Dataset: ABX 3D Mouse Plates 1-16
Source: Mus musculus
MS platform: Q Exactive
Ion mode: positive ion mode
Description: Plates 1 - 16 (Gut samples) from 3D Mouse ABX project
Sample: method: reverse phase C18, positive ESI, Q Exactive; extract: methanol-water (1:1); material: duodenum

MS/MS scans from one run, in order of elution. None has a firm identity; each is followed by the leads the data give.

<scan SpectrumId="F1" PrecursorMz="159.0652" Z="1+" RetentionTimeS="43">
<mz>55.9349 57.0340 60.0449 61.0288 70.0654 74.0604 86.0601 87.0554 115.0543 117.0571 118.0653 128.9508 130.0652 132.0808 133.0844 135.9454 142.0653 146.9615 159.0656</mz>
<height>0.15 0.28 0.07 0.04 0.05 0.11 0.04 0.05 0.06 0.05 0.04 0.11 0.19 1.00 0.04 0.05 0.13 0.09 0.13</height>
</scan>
Ion formula probably C7H11O4+. A better scan would help confirm this.

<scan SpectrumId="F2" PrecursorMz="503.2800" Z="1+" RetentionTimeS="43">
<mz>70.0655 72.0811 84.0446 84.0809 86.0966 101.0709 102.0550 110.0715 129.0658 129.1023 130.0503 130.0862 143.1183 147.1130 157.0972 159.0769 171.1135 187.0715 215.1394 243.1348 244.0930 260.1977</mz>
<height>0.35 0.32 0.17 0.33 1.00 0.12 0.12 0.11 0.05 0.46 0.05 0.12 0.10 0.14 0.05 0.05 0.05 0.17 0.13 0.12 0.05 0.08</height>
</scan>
Ion formula probably C21H39N6O8+. Another ion of the same compound would help confirm this.
Annotated peaks: 70.0655 = C4H8N+; 72.0811 = C4H10N+; 84.0446 = C4H6NO+; 84.0809 = C5H10N+; 86.0966 = C5H12N+; 101.0709 = C4H9N2O+; 102.0550 = C4H8NO2+; 110.0715 = C5H8N3+; 129.0658 = C5H9N2O2+; 130.0503 = C5H8NO3+; 130.0862 = C6H12NO2+; 143.1183 = C7H15N2O+; 147.1130 = C6H15N2O2+; 157.0972 = C7H13N2O2+; 159.0769 = C6H11N2O3+; 171.1135 = C8H15N2O2+; 187.0715 = C7H11N2O4+; 215.1394 = C10H19N2O3+; 244.0930 = C9H14N3O5+; 260.1977 = C12H26N3O3+

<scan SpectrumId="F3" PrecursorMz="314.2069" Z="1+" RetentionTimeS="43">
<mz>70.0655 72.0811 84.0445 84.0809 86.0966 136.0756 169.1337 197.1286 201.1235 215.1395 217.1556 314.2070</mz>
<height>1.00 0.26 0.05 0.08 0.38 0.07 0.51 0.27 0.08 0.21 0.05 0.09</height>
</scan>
[M+H]+ of C15H27N3O4; a weak lead is Pro-Val-Val, CC(C)C(NC(=O)C(NC(=O)C1CCCN1)C(C)C)C(=O)O or something close to it.
Annotated peaks: 70.0655 = C4H8N+; 72.0811 = C4H10N+; 84.0445 = C4H6NO+; 84.0809 = C5H10N+; 86.0966 = C5H12N+; 136.0756 = C8H10NO+; 169.1337 = C9H17N2O+; 197.1286 = C10H17N2O2+; 201.1235 = C9H17N2O3+; 215.1395 = C10H19N2O3+ (C5H9NO lost); 217.1556 = C10H21N2O3+ (C5H7NO lost); 314.2070 = C15H28N3O4+ (precursor)
Candidates for C15H27N3O4 [M+H]+, with the chance of each: Pro-Val-Val, CC(C)C(NC(=O)C(NC(=O)C1CCCN1)C(C)C)C(=O)O (0.61); none of these (0.39)

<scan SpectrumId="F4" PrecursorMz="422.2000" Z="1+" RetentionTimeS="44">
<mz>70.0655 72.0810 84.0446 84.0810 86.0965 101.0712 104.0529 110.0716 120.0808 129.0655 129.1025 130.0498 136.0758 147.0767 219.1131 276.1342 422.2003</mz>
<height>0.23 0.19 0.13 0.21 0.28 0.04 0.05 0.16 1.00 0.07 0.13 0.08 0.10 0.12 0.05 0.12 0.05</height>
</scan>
Fragments with one fitting formula: 147.0767 C5H11N2O3+, 136.0758 C8H10NO+, 130.0498 C5H8NO3+, 129.0655 C5H9N2O2+, 120.0808 C8H10N+, 110.0716 C5H8N3+, 86.0965 C5H12N+, 84.0810 C5H10N+, 84.0446 C4H6NO+, 72.0810 C4H10N+, 70.0655 C4H8N+. Commonly read as 120.0808 (phenylalanine immonium), 110.0716 (histidine immonium), 86.0965 (leucine or isoleucine immonium), though other structures fit.

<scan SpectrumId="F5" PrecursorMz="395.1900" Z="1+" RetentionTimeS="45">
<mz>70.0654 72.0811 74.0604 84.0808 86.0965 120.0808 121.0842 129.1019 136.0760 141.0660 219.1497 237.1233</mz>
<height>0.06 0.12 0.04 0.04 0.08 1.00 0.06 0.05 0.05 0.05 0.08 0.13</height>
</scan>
Fragments with one fitting formula: 141.0660 C6H9N2O2+, 120.0808 C8H10N+, 86.0965 C5H12N+, 72.0811 C4H10N+, 70.0654 C4H8N+. Commonly read as 120.0808 (phenylalanine immonium), though other structures fit.

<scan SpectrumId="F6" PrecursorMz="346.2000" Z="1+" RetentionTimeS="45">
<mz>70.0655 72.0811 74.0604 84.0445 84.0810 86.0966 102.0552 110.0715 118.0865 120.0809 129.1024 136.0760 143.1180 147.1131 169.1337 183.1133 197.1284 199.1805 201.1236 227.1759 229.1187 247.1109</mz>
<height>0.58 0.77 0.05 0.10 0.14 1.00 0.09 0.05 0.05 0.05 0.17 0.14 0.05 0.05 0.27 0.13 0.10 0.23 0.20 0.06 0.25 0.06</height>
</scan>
Fragments with one fitting formula: 169.1337 C9H17N2O+, 147.1131 C6H15N2O2+, 143.1180 C7H15N2O+, 136.0760 C8H10NO+, 120.0809 C8H10N+, 118.0865 C5H12NO2+, 110.0715 C5H8N3+, 102.0552 C4H8NO2+, 86.0966 C5H12N+, 84.0810 C5H10N+, 84.0445 C4H6NO+, 74.0604 C3H8NO+, 72.0811 C4H10N+, 70.0655 C4H8N+. Commonly read as 86.0966 (leucine or isoleucine immonium), 70.0655 (proline immonium), though other structures fit.

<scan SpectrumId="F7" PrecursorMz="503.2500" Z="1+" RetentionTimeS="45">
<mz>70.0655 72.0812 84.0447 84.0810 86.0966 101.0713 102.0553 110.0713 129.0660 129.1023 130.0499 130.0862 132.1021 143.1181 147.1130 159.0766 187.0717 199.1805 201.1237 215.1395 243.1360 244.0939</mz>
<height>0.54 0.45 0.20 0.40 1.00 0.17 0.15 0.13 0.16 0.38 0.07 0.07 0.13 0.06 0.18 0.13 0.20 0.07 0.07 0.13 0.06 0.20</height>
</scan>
Fragments with one fitting formula: 159.0766 C6H11N2O3+, 147.1130 C6H15N2O2+, 143.1181 C7H15N2O+, 132.1021 C6H14NO2+, 130.0862 C6H12NO2+, 130.0499 C5H8NO3+, 129.0660 C5H9N2O2+, 110.0713 C5H8N3+, 102.0553 C4H8NO2+, 101.0713 C4H9N2O+, 86.0966 C5H12N+, 84.0810 C5H10N+, 84.0447 C4H6NO+, 72.0812 C4H10N+, 70.0655 C4H8N+. Commonly read as 86.0966 (leucine or isoleucine immonium), 84.0810 (lysine or pipecolate immonium), 84.0447 (glutamate or glutamine fragment), though other structures fit. Ranked ion formulas (unconfirmed): C25H35N4O7+ 0.17.

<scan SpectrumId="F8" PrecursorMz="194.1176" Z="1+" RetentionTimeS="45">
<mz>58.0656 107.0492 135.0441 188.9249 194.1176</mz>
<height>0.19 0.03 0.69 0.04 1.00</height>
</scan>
Tentatively (4-carboxyphenyl)methyl-trimethylazanium, C[N+](C)(C)Cc1ccc(C(=O)O)cc1 (C11H16NO2, [M]+).
Annotated peaks: 58.0656 = C3H8N+; 107.0492 = C7H7O+ (C4H9NO lost); 135.0441 = C8H7O2+ (C3H9N lost); 194.1176 = C11H16NO2+ (precursor)
Candidates for C11H16NO2 [M]+, with the chance of each: (4-carboxyphenyl)methyl-trimethylazanium, C[N+](C)(C)Cc1ccc(C(=O)O)cc1 (0.58); (3-carboxyphenyl)methyl-trimethylazanium, C[N+](C)(C)Cc1cccc(C(=O)O)c1 (0.06); none of these (0.36)

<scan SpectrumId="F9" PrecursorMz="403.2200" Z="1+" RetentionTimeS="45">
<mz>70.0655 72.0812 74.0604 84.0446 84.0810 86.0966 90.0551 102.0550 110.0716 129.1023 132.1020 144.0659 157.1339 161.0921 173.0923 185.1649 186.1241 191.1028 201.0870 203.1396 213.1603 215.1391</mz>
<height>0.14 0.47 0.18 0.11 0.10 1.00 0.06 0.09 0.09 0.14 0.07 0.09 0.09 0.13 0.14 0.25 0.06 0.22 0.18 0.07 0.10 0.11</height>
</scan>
[M+H]+ of C17H30N4O7; a weak lead is CC(C)CC(NC(=O)C(C)N)C(=O)NC(C)C(=O)NC(CCC(=O)O)C(=O)O or something close to it.
Annotated peaks: 70.0655 = C4H8N+; 72.0812 = C4H10N+; 74.0604 = C3H8NO+; 84.0446 = C4H6NO+; 84.0810 = C5H10N+; 86.0966 = C5H12N+; 90.0551 = C3H8NO2+; 102.0550 = C4H8NO2+; 110.0716 = C5H8N3+; 132.1020 = C6H14NO2+; 144.0659 = C6H10NO3+; 157.1339 = C8H17N2O+; 161.0921 = C6H13N2O3+; 173.0923 = C7H13N2O3+; 185.1649 = C10H21N2O+; 186.1241 = C8H16N3O2+; 191.1028 = C7H15N2O4+; 201.0870 = C8H13N2O4+; 203.1396 = C9H19N2O3+; 213.1603 = C11H21N2O2+; 215.1391 = C10H19N2O3+

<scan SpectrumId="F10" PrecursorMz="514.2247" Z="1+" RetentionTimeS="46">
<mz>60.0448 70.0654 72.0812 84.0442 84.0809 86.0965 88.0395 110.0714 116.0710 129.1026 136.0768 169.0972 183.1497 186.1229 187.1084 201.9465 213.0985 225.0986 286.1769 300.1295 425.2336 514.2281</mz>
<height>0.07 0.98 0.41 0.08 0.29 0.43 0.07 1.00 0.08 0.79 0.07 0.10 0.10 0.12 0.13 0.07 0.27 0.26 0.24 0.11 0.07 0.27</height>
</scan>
C20H32N7O9+; most likely C20H31N7O9 as [M+H]+. No structure assigned. A better scan would help confirm this.
Annotated peaks: 60.0448 = C2H6NO+; 70.0654 = C4H8N+; 72.0812 = C4H10N+; 84.0442 = C4H6NO+; 84.0809 = C5H10N+; 86.0965 = C5H12N+; 88.0395 = C3H6NO2+; 110.0714 = C5H8N3+; 116.0710 = C5H10NO2+; 136.0768 = C8H10NO+; 169.0972 = C8H13N2O2+; 183.1497 = C10H19N2O+; 187.1084 = C8H15N2O3+; 213.0985 = C8H13N4O3+; 225.0986 = C9H13N4O3+; 514.2281 = C20H32N7O9+ (precursor)
Candidates for C20H31N7O9 [M+H]+, with the chance of each: CC(C)C(NC(=O)C(N)CC(=O)O)C(=O)NC(CO)C(=O)NC(Cc1cnc[nH]1)C(=O)NCC(=O)O (in silico) (0.15); none of these (0.85)

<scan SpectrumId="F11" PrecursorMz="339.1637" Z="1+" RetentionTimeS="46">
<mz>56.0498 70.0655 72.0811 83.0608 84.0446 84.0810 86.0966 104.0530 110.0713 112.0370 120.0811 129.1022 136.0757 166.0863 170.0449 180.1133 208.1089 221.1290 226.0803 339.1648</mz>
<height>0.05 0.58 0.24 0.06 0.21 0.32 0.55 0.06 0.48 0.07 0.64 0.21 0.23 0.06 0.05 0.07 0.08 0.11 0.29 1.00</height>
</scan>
Ion formula probably C13H24N4NaO5+.
Annotated peaks: 56.0498 = C3H6N+; 70.0655 = C4H8N+; 72.0811 = C4H10N+; 83.0608 = C4H7N2+; 84.0446 = C4H6NO+; 84.0810 = C5H10N+; 86.0966 = C5H12N+; 110.0713 = C5H8N3+; 112.0370 = C3H7NNaO2+; 120.0811 = C8H10N+; 136.0757 = C8H10NO+; 166.0863 = C9H12NO2+; 170.0449 = C7H8NO4+; 180.1133 = C9H14N3O+; 208.1089 = C10H14N3O2+; 221.1290 = C12H17N2O2+; 226.0803 = C7H13N3NaO4+; 339.1648 = C13H24N4NaO5+ (precursor)

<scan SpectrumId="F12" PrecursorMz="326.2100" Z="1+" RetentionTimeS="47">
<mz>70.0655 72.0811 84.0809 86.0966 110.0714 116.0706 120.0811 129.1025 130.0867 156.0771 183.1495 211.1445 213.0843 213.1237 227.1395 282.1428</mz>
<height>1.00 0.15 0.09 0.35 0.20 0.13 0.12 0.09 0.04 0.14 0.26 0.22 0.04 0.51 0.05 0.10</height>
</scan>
C16H28N3O4+; most likely C16H27N3O4 as [M+H]+. No structure assigned.
Annotated peaks: 70.0655 = C4H8N+; 72.0811 = C4H10N+; 84.0809 = C5H10N+; 86.0966 = C5H12N+; 110.0714 = C5H8N3+; 116.0706 = C5H10NO2+; 120.0811 = C8H10N+; 130.0867 = C6H12NO2+; 156.0771 = C6H10N3O2+; 183.1495 = C10H19N2O+; 211.1445 = C11H19N2O2+; 213.1237 = C10H17N2O3+; 227.1395 = C11H19N2O3+ (C5H9NO lost)
Candidates for C16H27N3O4 [M+H]+, with the chance of each: Ile-Pro-Pro, CCC(C)C(N)C(=O)N1CCCC1C(=O)N1CCCC1C(=O)O (0.11); Leu-Pro-Pro, CC(C)CC(N)C(=O)N1CCCC1C(=O)N1CCCC1C(=O)O (0.09); none of these (0.80)

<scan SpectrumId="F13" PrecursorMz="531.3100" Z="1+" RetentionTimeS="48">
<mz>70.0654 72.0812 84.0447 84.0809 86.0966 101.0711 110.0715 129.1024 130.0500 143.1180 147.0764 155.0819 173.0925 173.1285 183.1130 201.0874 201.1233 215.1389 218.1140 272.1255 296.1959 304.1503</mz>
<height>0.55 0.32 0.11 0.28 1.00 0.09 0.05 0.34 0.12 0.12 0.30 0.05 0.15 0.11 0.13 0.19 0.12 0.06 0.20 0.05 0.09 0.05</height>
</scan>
Ion formula probably C26H47N2O7S+. This spectrum alone may not be enough to confirm it.
Annotated peaks: 70.0654 = C4H8N+; 72.0812 = C4H10N+; 84.0447 = C4H6NO+; 84.0809 = C5H10N+; 86.0966 = C5H12N+; 101.0711 = C4H9N2O+; 130.0500 = C5H8NO3+; 143.1180 = C7H15N2O+; 147.0764 = C5H11N2O3+; 155.0819 = C7H11N2O2+; 173.0925 = C7H13N2O3+; 173.1285 = C8H17N2O2+; 183.1130 = C9H15N2O2+; 201.0874 = C8H13N2O4+; 201.1233 = C9H17N2O3+; 215.1389 = C10H19N2O3+
Candidates for C26H43NO7S [M+NH4]+, with the chance of each: CC(CCC(=O)NCCS(=O)(=O)O)C1CCC2C3C(=O)C(O)C4CC(O)CCC4(C)C3CCC12C (in silico) (0.07); 7-oxo-taurodeoxycholate, CC(CCC(=O)NCCS(=O)(=O)O)C1CCC2C3C(=O)CC4CC(O)CCC4(C)C3CC(O)C12C (0.05); none of these (0.88)

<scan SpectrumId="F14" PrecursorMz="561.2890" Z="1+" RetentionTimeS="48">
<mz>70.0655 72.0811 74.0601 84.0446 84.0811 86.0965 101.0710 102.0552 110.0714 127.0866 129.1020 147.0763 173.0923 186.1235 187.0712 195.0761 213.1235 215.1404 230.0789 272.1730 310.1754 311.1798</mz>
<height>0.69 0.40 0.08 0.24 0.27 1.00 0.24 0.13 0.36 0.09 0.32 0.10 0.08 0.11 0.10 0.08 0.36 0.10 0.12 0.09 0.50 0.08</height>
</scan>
Fragments with one fitting formula: 173.0923 C7H13N2O3+, 147.0763 C5H11N2O3+, 127.0866 C6H11N2O+, 110.0714 C5H8N3+, 102.0552 C4H8NO2+, 101.0710 C4H9N2O+, 86.0965 C5H12N+, 84.0811 C5H10N+, 84.0446 C4H6NO+, 74.0601 C3H8NO+, 72.0811 C4H10N+, 70.0655 C4H8N+. Commonly read as 110.0714 (histidine immonium), 86.0965 (leucine or isoleucine immonium), 84.0811 (lysine or pipecolate immonium), though other structures fit.

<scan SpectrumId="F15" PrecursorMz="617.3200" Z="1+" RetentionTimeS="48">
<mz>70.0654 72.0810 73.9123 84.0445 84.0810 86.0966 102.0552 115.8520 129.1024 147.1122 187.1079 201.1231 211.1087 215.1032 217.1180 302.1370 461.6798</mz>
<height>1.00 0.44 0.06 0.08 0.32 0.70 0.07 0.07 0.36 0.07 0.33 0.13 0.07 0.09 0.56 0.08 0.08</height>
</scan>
Fragments with one fitting formula: 102.0552 C4H8NO2+, 86.0966 C5H12N+, 84.0810 C5H10N+, 84.0445 C4H6NO+, 72.0810 C4H10N+, 70.0654 C4H8N+. Commonly read as 86.0966 (leucine or isoleucine immonium), 84.0810 (lysine or pipecolate immonium), 70.0654 (proline immonium), though other structures fit. Ranked ion formulas (unconfirmed): C29H50N2O10P+ 0.11.

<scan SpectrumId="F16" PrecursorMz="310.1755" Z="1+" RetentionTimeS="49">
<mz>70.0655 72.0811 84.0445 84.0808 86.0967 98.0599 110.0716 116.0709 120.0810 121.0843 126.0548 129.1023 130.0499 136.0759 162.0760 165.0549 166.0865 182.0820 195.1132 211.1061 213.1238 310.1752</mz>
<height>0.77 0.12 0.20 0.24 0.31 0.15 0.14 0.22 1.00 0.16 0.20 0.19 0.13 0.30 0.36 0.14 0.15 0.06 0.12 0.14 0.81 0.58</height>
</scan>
[M+H]+ of C15H23N3O4; a weak lead is Pro-Pro-Pro, O=C(O)C1CCCN1C(=O)C1CCCN1C(=O)C1CCCN1 or something close to it. Class: Polypeptides.
Annotated peaks: 70.0655 = C4H8N+; 72.0811 = C4H10N+; 84.0445 = C4H6NO+; 84.0808 = C5H10N+; 86.0967 = C5H12N+; 98.0599 = C5H8NO+; 110.0716 = C5H8N3+; 116.0709 = C5H10NO2+; 120.0810 = C8H10N+; 126.0548 = C6H8NO2+; 130.0499 = C5H8NO3+; 136.0759 = C8H10NO+; 162.0760 = C6H12NO4+; 165.0549 = C9H9O3+; 166.0865 = C9H12NO2+; 182.0820 = C9H12NO3+; 195.1132 = C10H15N2O2+; 213.1238 = C10H17N2O3+ (C5H7NO lost); 310.1752 = C15H24N3O4+ (precursor)
Candidates for C15H23N3O4 [M+H]+, with the chance of each: Pro-Pro-Pro, O=C(O)C1CCCN1C(=O)C1CCCN1C(=O)C1CCCN1 (0.44); none of these (0.56)

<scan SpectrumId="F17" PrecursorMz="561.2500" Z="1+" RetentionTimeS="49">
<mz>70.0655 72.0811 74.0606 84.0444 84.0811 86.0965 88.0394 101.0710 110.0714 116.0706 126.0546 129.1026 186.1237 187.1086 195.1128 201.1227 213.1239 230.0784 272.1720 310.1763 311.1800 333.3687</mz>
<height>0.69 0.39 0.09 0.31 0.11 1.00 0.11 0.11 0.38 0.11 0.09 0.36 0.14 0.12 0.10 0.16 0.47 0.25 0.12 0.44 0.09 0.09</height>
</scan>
Fragments with one fitting formula: 116.0706 C5H10NO2+, 110.0714 C5H8N3+, 101.0710 C4H9N2O+, 88.0394 C3H6NO2+, 86.0965 C5H12N+, 84.0811 C5H10N+, 84.0444 C4H6NO+, 74.0606 C3H8NO+, 72.0811 C4H10N+, 70.0655 C4H8N+. Commonly read as 110.0714 (histidine immonium), 86.0965 (leucine or isoleucine immonium), 84.0444 (glutamate or glutamine fragment), though other structures fit.

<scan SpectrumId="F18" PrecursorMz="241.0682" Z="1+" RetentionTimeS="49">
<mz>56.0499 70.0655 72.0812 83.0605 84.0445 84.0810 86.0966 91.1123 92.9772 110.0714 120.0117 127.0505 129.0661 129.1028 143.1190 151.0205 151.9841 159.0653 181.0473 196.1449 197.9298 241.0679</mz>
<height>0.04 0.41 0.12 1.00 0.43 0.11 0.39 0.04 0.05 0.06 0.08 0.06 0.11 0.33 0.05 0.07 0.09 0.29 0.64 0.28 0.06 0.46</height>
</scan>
Precursor loses C2H4O2 to 181.0473. Fragments with one fitting formula: 129.0661 C5H9N2O2+, 110.0714 C5H8N3+, 84.0445 C4H6NO+, 83.0605 C4H7N2+, 70.0655 C4H8N+. Commonly read as 84.0445 (glutamate or glutamine fragment), 70.0655 (proline immonium), though other structures fit.

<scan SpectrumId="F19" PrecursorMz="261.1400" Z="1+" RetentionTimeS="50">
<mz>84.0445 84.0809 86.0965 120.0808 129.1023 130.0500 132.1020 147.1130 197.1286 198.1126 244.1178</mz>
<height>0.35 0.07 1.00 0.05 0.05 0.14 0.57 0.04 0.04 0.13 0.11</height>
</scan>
Fragments with one fitting formula: 132.1020 C6H14NO2+, 86.0965 C5H12N+, 84.0809 C5H10N+, 84.0445 C4H6NO+. Commonly read as 86.0965 (leucine or isoleucine immonium), 84.0445 (glutamate or glutamine fragment), though other structures fit.

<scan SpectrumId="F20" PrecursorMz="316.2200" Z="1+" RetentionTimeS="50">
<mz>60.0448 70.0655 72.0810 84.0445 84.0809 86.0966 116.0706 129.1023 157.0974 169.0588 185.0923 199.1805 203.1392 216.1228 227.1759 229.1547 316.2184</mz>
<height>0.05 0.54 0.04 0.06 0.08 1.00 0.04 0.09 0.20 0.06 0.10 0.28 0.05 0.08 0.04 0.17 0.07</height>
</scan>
Fragments with one fitting formula: 86.0966 C5H12N+, 84.0809 C5H10N+, 84.0445 C4H6NO+, 70.0655 C4H8N+. Commonly read as 86.0966 (leucine or isoleucine immonium), 70.0655 (proline immonium), though other structures fit.

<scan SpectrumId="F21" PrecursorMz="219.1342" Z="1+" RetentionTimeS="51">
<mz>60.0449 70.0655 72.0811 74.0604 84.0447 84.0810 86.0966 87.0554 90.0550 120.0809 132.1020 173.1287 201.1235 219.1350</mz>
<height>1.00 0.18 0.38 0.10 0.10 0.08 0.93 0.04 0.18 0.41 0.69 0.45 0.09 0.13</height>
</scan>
C9H19N2O4+; most likely C9H18N2O4 as [M+H]+. No structure assigned.
Annotated peaks: 60.0449 = C2H6NO+; 70.0655 = C4H8N+; 72.0811 = C4H10N+; 74.0604 = C3H8NO+; 84.0447 = C4H6NO+; 84.0810 = C5H10N+; 86.0966 = C5H12N+; 87.0554 = C3H7N2O+; 90.0550 = C3H8NO2+; 120.0809 = C8H10N+ (CH9NO4 lost); 132.1020 = C6H14NO2+ (C3H5NO2 lost); 173.1287 = C8H17N2O2+ (CH2O2 lost); 201.1235 = C9H17N2O3+ (H2O lost); 219.1350 = C9H19N2O4+ (precursor)
Candidates for C9H18N2O4 [M+H]+, with the chance of each: Serylleucine, CC(C)CC(NC(=O)C(N)CO)C(=O)O (0.30); Ser-Ile, CCC(C)C(NC(=O)C(N)CO)C(=O)O (0.13); none of these (0.57)

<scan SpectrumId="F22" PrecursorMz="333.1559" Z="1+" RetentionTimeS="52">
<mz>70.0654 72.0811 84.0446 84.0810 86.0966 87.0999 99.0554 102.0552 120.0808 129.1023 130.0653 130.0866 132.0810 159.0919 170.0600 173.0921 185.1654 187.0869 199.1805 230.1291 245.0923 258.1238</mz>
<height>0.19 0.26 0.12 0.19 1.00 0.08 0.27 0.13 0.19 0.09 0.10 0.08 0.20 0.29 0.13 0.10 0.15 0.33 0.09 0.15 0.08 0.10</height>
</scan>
Likely CC(N)C(=O)NC(Cc1c[nH]c2ccccc12)C(=O)NCC(=O)O or a close isomer (C16H20N4O4, [M+H]+).
Annotated peaks: 70.0654 = C4H8N+; 72.0811 = C4H10N+; 84.0446 = C4H6NO+; 84.0810 = C5H10N+; 86.0966 = C5H12N+; 99.0554 = C4H7N2O+; 102.0552 = C4H8NO2+; 120.0808 = C8H10N+; 130.0653 = C9H8N+; 130.0866 = C6H12NO2+; 132.0810 = C9H10N+; 159.0919 = C10H11N2+; 170.0600 = C11H8NO+; 173.0921 = C7H13N2O3+; 187.0869 = C11H11N2O+; 230.1291 = C13H16N3O+; 245.0923 = C13H13N2O3+ (C3H8N2O lost); 258.1238 = C14H16N3O2+ (C2H5NO2 lost)
Candidates for C16H20N4O4 [M+H]+, with the chance of each: CC(N)C(=O)NC(Cc1c[nH]c2ccccc12)C(=O)NCC(=O)O (0.73); none of these (0.27)
